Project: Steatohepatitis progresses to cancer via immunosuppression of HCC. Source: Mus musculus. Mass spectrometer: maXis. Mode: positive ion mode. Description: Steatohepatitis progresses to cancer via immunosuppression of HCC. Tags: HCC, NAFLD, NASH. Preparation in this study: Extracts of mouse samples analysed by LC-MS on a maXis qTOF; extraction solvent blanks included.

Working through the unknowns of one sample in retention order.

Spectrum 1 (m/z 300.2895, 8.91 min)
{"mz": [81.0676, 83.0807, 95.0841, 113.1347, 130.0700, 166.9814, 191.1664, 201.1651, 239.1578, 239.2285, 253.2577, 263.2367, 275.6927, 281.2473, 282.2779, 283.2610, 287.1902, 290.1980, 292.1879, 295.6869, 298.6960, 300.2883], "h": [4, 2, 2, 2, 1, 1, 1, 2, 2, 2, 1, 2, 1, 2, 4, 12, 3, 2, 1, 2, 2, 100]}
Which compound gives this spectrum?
Ion formula C18H38NO2+; adduct and structure open.

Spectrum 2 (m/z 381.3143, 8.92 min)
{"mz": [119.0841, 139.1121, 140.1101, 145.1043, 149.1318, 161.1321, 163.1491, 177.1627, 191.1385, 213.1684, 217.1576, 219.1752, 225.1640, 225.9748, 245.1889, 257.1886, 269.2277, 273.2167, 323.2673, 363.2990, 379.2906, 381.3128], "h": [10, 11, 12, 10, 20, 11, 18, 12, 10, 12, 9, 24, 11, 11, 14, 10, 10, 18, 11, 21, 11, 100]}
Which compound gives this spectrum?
Ion formula probably C27H41O+. This scan alone may not settle the call.

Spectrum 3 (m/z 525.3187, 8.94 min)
{"mz": [104.1005, 135.1169, 142.0241, 145.0840, 146.0943, 155.0103, 159.1016, 161.1286, 173.0207, 184.0698, 267.2693, 341.3054, 342.3079, 353.3036, 354.3121, 433.2698, 489.2976, 490.3168, 504.8394, 506.3602, 507.3074, 522.4881], "h": [5, 3, 7, 13, 4, 9, 20, 3, 8, 3, 3, 18, 4, 100, 15, 3, 14, 3, 4, 3, 14, 3], "label": ["", "", "", "", "", "C3H8O5P+", "C8H15O3+", "", "C3H10O6P+", "", "", "C21H41O3+", "", "C22H41O3+", "", "", "C25H46O7P+ (2 H2O lost)", "", "", "", "C25H48O8P+ (H2O lost)", ""]}
What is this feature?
Ion formula probably C25H50O9P+. Likely class: Glycerophospholipids. Estimated probability 0.65.

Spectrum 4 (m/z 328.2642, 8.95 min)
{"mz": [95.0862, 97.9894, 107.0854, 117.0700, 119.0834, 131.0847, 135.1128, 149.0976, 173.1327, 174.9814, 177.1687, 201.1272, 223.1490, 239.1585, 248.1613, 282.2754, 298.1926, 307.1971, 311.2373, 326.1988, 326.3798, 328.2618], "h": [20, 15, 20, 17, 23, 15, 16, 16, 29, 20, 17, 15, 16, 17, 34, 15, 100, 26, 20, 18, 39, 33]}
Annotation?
Ion formula probably C22H34NO+. This scan alone may not settle the call. Much of the strong signal is not assigned to this ion.

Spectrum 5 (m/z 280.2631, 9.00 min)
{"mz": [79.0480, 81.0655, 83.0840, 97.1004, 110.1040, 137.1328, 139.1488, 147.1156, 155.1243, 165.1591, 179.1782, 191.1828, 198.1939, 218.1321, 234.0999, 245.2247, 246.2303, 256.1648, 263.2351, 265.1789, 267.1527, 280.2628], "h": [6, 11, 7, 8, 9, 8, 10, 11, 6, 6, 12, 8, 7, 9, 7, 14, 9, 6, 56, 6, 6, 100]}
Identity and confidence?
Ion formula C18H34NO+; adduct and structure open.

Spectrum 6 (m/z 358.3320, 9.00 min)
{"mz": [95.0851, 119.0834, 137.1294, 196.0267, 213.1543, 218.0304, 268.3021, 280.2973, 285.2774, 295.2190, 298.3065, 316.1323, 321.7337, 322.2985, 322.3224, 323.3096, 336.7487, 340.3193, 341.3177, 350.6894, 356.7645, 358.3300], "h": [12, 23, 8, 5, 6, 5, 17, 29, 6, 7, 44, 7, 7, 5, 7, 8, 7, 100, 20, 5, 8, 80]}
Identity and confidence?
Ion formula probably C21H44NO3+.

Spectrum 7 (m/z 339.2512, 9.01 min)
{"mz": [81.0679, 125.0913, 143.1105, 159.0081, 199.1363, 275.1982, 277.1302, 277.2171, 281.1288, 292.2811, 293.2095, 294.2165, 294.2749, 305.1669, 306.1651, 306.2484, 325.1865, 331.1869, 337.1034, 337.2699, 337.3583, 339.2506], "h": [16, 10, 8, 7, 9, 16, 7, 10, 10, 8, 100, 10, 12, 8, 8, 7, 9, 7, 10, 23, 7, 16], "label": ["", "", "", "", "", "", "", "", "", "", "C18H29O3+ (C2H6O lost)", "", "", "", "", "", "", "", "", "", "", "C20H35O4+ precursor"]}
Best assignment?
C20H35O4+; most likely C20H34O4 as [M+H]+. No structure assigned. This scan alone may not settle the call. Estimated probability 0.72.

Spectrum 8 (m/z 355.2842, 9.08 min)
{"mz": [81.0661, 95.0832, 109.0999, 119.0842, 121.1000, 123.1161, 133.1022, 137.1305, 147.1176, 149.1336, 151.1494, 161.1308, 165.1656, 175.1467, 245.2251, 263.2368, 264.2404, 280.3026, 337.2718, 338.2765, 340.3180, 355.2835], "h": [11, 24, 17, 8, 11, 9, 12, 9, 16, 8, 7, 16, 13, 9, 42, 100, 18, 10, 47, 12, 28, 24], "label": ["", "", "C8H13+", "C9H11+", "C9H13+", "C9H15+", "", "", "", "", "", "", "", "C13H19+", "C18H29+", "C18H31O+ (C3H8O3 lost)", "", "", "C21H37O3+ (H2O lost)", "", "", "C21H39O4+ precursor"]}
Identity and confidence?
A weak lead: MG 18:2, C21H38O4, [M+H]+. This scan alone may not settle the call. Estimated probability 0.69.
